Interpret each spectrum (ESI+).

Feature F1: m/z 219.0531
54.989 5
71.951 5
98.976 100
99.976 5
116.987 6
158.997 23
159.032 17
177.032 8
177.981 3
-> Likely metal adduct ion. Confidence 0.60. tR 596 s.

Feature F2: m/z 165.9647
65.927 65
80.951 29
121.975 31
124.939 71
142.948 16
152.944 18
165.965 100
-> Likely inorganic or metal-containing ion. Confidence 0.80. tR 616 s.

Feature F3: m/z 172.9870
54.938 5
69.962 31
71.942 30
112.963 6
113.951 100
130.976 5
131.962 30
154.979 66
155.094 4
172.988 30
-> Likely inorganic or metal-containing ion. Confidence 0.80. tR 579 s.

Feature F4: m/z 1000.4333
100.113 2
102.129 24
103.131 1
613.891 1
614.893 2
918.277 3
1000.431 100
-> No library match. No formula scored well. Fragments with one fitting formula: 102.129 C6H16N+, 100.113 C6H14N+. tR 629 s.

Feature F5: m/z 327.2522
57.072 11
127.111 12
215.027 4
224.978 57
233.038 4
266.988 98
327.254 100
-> Best ion formula, uncertain: C19H35O4+. The call may need more than this one scan. Much of the strong signal is not assigned to this ion. tR 579 s.

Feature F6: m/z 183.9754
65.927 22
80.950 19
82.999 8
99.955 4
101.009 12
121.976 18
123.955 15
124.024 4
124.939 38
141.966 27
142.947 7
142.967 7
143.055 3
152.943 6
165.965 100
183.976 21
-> Likely inorganic or metal-containing ion. Confidence 0.80. tR 621 s.

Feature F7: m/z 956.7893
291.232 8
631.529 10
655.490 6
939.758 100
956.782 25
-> C59H106NO8+; most likely C59H102O8 as [M+NH4]+. No structure assigned. tR 618 s.

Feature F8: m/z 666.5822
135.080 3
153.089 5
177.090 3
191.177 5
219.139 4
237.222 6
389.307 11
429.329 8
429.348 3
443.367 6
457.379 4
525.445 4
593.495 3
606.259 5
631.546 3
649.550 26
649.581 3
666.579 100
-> Best ion formula, uncertain: C44H76NO3+. A better scan would help confirm this. tR 592 s.

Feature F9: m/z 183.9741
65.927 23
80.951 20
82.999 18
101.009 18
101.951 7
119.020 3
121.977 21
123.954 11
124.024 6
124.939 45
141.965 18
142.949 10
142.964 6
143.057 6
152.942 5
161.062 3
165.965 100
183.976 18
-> Likely inorganic or metal-containing ion. Confidence 0.80. tR 590 s.

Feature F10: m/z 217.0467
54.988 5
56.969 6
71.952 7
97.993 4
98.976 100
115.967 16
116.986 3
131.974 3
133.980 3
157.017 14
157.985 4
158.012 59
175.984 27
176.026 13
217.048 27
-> Probably not a sample metabolite as such: calcium adduct ion, CaC4H14N2O4Na+. Confidence 0.58. tR 586 s.

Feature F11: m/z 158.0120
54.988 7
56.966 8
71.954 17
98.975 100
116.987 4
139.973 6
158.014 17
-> Likely inorganic or metal-containing ion. Confidence 0.80. tR 584 s.

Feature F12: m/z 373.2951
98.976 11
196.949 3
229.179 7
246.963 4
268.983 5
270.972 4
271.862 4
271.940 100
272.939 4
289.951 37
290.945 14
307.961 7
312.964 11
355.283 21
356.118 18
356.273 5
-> Best ion formula, uncertain: C21H41O5+. Much of the strong signal is not assigned to this ion. tR 597 s.

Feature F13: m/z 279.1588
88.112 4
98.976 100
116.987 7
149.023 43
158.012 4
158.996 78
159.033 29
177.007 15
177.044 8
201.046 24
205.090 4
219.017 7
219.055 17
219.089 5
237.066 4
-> Probably not a sample metabolite as such: calcium adduct ion, CaC10H27N2O4+. Confidence 0.73. tR 596 s.

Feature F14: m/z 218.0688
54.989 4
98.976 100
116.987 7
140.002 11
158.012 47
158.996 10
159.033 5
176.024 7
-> Probably not a sample metabolite as such: calcium adduct ion, CaC7H16NO4+. Confidence 0.62. tR 591 s.

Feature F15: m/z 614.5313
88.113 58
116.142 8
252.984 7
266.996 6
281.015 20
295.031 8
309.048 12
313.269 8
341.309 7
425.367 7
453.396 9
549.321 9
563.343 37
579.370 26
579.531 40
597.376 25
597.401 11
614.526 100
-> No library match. No formula scored well. Fragments with one fitting formula: 88.113 C5H14N+. tR 596 s.

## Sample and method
Run details: material: lipid standards; run type: standard; method: positive mode
Dataset: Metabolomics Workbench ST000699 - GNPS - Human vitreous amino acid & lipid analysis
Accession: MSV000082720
